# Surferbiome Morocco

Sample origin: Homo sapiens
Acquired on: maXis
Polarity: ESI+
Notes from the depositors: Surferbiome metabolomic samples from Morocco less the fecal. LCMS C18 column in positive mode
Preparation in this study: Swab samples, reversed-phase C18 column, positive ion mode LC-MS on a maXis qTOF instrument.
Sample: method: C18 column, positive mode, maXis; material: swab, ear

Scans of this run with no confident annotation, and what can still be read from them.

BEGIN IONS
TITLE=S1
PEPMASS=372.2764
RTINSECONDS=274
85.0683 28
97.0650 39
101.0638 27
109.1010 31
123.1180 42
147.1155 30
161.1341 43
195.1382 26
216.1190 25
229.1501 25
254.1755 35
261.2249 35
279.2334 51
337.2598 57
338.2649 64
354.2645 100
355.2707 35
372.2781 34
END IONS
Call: Best ion formula, uncertain: C20H38NO5+.

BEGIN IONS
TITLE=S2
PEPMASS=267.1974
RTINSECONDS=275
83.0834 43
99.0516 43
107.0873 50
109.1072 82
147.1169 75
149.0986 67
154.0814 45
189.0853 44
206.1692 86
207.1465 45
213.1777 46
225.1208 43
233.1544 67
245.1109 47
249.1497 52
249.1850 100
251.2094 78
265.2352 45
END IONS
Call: Best ion formula, uncertain: C16H27O3+. Much of the strong signal is not assigned to this ion.

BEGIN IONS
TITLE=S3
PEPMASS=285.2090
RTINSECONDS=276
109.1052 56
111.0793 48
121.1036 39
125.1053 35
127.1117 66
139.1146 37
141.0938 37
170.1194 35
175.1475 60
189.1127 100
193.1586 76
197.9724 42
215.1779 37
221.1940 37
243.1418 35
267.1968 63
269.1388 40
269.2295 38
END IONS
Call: Best ion formula, uncertain: C16H29O4+. Much of the strong signal is not assigned to this ion.

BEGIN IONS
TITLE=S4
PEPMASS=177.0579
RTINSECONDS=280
80.0745 3
92.0576 4
93.0713 3
105.0797 4
119.0495 3
121.0351 4
122.0301 3
141.0973 4
148.9943 3
149.0258 100 C8H5O3+ (loss of C2H4)
149.1885 2
150.0289 16
151.1494 3
151.1988 2
158.0221 4
167.0327 3
168.0335 3
177.0582 24 precursor
END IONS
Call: Ion formula C10H9O3+; adduct and structure open. This scan alone may not settle the call.
Chance of each structure for C10H10O4 [M+H-H2O]+: Monoethyl phthalate, CCOC(=O)c1ccccc1C(=O)O, p=29%; something else, p=71%

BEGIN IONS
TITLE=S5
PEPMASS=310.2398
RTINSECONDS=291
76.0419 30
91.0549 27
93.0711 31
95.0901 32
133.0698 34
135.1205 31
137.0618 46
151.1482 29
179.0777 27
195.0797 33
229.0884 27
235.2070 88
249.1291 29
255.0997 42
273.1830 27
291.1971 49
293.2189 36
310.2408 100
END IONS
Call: Best ion formula, uncertain: C18H32NO3+.

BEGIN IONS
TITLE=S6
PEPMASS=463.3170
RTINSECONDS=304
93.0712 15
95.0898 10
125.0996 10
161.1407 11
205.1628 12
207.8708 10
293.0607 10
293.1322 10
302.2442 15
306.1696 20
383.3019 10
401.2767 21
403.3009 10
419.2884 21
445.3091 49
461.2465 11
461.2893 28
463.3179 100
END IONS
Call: Neutral losses: H2O to 445.3091. Small ions: 161.1407 C6H17N4O+, 93.0712 C7H9+. No formula scored well. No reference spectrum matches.

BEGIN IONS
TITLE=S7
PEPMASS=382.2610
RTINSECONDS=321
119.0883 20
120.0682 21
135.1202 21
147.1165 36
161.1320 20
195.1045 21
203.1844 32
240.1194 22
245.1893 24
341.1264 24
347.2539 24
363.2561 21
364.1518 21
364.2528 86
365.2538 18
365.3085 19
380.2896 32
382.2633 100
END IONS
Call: Best ion formula, uncertain: C21H36NO5+.

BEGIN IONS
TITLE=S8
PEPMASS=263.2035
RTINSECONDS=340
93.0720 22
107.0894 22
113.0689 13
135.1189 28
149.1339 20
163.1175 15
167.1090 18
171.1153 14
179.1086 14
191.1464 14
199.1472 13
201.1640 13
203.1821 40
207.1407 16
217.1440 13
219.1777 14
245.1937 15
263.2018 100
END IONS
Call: Ion formula C17H27O2+; adduct and structure open.

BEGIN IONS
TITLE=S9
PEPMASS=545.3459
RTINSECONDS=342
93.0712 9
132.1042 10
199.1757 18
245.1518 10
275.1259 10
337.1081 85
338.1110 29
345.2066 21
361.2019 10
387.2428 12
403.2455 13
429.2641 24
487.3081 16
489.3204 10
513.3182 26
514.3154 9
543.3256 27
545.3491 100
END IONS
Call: Neutral losses: CH4O to 513.3182. Small ions: 93.0712 C7H9+. No formula scored well. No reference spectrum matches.

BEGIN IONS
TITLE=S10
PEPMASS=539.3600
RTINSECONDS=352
93.0726 88
95.0869 44 C7H11+
99.0854 46
107.0882 73 C8H11+
109.1021 58 C8H13+
125.0627 47
125.0988 86 C8H13O+
127.1149 80
133.1048 53
143.1093 100 C8H15O2+
145.1037 74 C11H13+
183.1390 53 C11H19O2+
209.1556 62 C13H21O2+
243.1623 51 C13H23O4+
247.1656 48
251.2063 70
504.3489 54
523.3565 57
END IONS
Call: Best ion formula, uncertain: C30H51O8+.
Chance of each structure for C30H50O8 [M+H]+: CCC(O)C(C)C1OC1CC(C)C=CC=C(C)C1OC(=O)CC(O)CCC(C)(O)C(OC(C)=O)CCC1C, p=12%; something else, p=88%

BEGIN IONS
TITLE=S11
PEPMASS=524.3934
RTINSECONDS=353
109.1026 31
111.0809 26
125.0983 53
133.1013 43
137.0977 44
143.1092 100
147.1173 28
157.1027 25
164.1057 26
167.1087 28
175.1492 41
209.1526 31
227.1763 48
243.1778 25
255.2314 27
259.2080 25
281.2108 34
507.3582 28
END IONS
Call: Small ions: 143.1092 C8H15O2+, 109.1026 C8H13+. No formula scored well. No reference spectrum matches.

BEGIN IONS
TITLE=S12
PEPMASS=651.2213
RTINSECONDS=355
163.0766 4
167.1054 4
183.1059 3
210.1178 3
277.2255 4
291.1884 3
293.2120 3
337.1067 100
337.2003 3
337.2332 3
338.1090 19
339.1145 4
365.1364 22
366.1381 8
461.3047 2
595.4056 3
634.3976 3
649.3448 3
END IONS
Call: Tentatively Diethylene glycol dibenzoate, O=C(OCCOCCOC(=O)c1ccccc1)c1ccccc1 (C18H18O5, [2M+Na]+). This ion alone may not settle the call.

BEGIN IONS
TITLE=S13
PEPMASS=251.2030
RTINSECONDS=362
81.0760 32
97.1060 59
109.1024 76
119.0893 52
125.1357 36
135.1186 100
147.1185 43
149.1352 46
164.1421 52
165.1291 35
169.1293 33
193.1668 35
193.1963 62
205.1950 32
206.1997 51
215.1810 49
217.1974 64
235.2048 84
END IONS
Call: Ion formula C16H27O2+; adduct and structure open. Much of the strong signal is not assigned to this ion.

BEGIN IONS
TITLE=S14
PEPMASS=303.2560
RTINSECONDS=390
75.0468 14
76.0465 7
95.0875 32 C7H11+
97.1026 27 C7H13+
109.1051 28
111.1194 30 C8H15+
123.1208 15
135.1176 8 C10H15+
136.0411 7
137.1352 25 C10H17+
151.1203 8
189.1686 7
211.2074 48 C14H27O+ (loss of C3H8O3)
212.2126 8
229.2193 17 C14H29O2+ (loss of C3H6O2)
285.2455 100 C17H33O3+ (loss of H2O)
286.2475 24
287.1837 7
END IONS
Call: Likely the lipid MG 14:0 (C17H34O4, [M+H]+).

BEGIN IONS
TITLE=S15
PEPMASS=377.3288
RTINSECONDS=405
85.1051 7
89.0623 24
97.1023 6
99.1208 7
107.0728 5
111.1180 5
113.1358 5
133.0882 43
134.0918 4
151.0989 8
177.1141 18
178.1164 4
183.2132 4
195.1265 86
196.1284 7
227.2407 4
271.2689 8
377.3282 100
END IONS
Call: C21H45O5+; most likely C21H44O5 as [M+H]+. No structure assigned.

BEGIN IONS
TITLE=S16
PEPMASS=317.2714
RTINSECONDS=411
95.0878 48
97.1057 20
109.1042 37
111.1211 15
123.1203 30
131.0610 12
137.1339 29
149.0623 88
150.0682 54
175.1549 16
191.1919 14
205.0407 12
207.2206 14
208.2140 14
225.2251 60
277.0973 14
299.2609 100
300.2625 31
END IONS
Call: Likely the lipid MG 15:0 (C18H36O4, [M+H]+). Much of the strong signal is not assigned to this ion.

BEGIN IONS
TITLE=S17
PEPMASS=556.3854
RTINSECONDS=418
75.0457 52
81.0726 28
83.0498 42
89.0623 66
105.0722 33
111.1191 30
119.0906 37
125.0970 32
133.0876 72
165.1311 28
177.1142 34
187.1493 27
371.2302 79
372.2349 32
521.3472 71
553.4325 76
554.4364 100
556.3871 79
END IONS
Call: Neutral losses: H2O + NH3 to 521.3472. Small ions: 111.1191 C8H15+, 75.0457 C3H7O2+. No formula scored well. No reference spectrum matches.

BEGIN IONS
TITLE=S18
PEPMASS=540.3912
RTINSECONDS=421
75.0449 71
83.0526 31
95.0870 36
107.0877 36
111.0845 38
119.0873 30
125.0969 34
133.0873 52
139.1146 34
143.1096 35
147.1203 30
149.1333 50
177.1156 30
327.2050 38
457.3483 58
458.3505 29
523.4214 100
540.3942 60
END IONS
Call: Small ions: 143.1096 C8H15O2+, 139.1146 C9H15O+, 107.0877 C8H11+, 95.0870 C7H11+, 75.0449 C3H7O2+. No formula scored well. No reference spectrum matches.

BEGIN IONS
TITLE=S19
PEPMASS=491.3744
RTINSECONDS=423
105.0729 36
107.0881 46 C8H11+
109.1042 52
119.0881 44 C9H11+
121.1036 34 C9H13+
123.1191 34 C9H15+
135.1183 38 C10H15+
143.1091 49 C8H15O2+
159.1199 47 C12H15+
175.1507 31 C13H19+
179.1099 34 C11H15O2+
203.1823 30 C15H23+
229.1957 30 C17H25+
247.2064 43 C17H27O+
413.3224 52
455.3514 54 C30H47O3+ (loss of 2 H2O)
488.3668 100
489.3690 73
END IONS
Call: Best ion formula, uncertain: C30H51O5+.

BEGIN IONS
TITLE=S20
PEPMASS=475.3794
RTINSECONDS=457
95.0878 88 C7H11+
109.1042 84
123.1179 98 C9H15+
125.1003 72
133.1042 78
135.1254 66
143.1098 70
149.0598 60 C9H9O2+
161.1325 79 C12H17+
173.1349 65 C13H17+
175.1504 50 C13H19+
211.1475 48
229.1976 64 C17H25+
307.2645 64 C20H35O2+
439.3566 100 C30H47O2+ (loss of 2 H2O)
457.3346 75
459.3516 55 C29H47O4+ (loss of CH4)
473.3622 91
END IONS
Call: Best ion formula, uncertain: C30H51O4+.
Chance of each structure for C30H50O4 [M+H]+: eichlerianic acid, C=C(C)C1CCC2(C)C(CCC3C(C4(C)CCC(C(C)(C)O)O4)CCC32C)C1(C)CCC(=O)O, p=18%; something else, p=82%

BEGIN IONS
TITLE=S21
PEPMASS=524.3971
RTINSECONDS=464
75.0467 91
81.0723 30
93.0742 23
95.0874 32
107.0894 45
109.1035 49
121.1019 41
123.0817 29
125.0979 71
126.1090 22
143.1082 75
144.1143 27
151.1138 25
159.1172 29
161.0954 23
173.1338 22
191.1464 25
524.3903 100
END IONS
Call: Small ions: 109.1035 C8H13+, 95.0874 C7H11+, 81.0723 C6H9+. No formula scored well. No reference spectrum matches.

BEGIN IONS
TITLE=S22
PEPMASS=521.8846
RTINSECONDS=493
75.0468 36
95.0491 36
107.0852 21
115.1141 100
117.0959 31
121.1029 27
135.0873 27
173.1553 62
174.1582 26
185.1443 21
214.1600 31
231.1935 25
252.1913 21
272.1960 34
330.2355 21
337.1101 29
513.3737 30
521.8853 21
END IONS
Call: Small ions: 121.1029 C9H13+, 115.1141 C7H15O+. No formula scored well. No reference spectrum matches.

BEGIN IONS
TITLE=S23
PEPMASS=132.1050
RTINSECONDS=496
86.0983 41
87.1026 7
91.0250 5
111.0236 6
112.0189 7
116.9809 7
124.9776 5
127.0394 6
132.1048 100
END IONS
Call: Neutral losses: CH2O2 to 86.0983. Small ions: 86.0983 C5H12N+. Often a marker: 86.0983 (leucine or isoleucine immonium); isomers are possible. No formula scored well. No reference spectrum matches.

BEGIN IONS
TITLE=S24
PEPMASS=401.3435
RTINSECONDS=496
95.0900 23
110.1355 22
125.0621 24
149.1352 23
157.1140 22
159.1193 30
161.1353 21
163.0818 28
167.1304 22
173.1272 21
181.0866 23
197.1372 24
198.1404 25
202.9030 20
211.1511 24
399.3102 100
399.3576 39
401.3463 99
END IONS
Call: Best ion formula, uncertain: C27H45O2+. Much of the strong signal is not assigned to this ion.

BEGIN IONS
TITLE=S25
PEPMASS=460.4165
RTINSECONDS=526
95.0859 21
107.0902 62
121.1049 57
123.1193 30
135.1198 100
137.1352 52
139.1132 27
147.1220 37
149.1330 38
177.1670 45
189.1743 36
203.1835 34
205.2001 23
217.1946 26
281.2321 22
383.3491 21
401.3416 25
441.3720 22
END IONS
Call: Neutral losses: C3H9N to 401.3416. Small ions: 137.1352 C10H17+, 123.1193 C9H15+. No formula scored well. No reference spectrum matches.
